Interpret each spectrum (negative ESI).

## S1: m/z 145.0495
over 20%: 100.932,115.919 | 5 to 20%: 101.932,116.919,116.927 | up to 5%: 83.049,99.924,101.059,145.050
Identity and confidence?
Likely inorganic or metal-containing ion. Estimated probability 0.80. The spectrum may be mixed. tR 2328 s. Collision energy 21.5.

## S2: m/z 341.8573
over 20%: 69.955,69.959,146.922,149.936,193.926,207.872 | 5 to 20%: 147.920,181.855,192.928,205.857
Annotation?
Likely inorganic or metal-containing ion. Estimated probability 0.80. tR 2328 s. Collision energy 21.5.

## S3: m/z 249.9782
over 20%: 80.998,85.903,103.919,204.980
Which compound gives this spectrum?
Likely inorganic or metal-containing ion. Estimated probability 0.65. tR 2328 s. Collision energy 21.5.

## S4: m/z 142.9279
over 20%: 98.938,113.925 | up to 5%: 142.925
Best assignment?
Likely inorganic or metal-containing ion. This scan alone may not settle the call. Estimated probability 0.78. tR 2327 s. Collision energy 21.5.

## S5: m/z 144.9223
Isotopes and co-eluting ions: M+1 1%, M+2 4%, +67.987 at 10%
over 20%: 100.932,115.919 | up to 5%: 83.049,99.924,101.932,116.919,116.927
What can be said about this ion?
Likely inorganic or metal-containing ion. Estimated probability 0.80. tR 2329 s. Collision energy 21.5.

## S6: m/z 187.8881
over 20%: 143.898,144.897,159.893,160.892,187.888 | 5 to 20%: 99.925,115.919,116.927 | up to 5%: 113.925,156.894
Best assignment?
Likely inorganic or metal-containing ion. Estimated probability 0.80. tR 2328 s. Collision energy 21.5.

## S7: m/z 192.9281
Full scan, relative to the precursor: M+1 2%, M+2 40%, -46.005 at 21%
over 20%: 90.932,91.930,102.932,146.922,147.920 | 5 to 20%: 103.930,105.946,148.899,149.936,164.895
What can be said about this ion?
Likely inorganic or metal-containing ion. Estimated probability 0.80. tR 2327 s. Collision energy 21.5.

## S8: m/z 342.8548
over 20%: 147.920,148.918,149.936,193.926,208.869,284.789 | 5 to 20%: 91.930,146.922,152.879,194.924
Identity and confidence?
Likely inorganic or metal-containing ion. Estimated probability 0.80. tR 2328 s. Collision energy 21.5.

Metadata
Species: Solanum lycopersicum
Acquired on: Thermo Q Exactive Plus Orbitrap
Strain: Moneymaker
Treatment: hypoxia (48 h waterlogging)
Material: roots
Method: C30 reversed phase, negative mode
Extract: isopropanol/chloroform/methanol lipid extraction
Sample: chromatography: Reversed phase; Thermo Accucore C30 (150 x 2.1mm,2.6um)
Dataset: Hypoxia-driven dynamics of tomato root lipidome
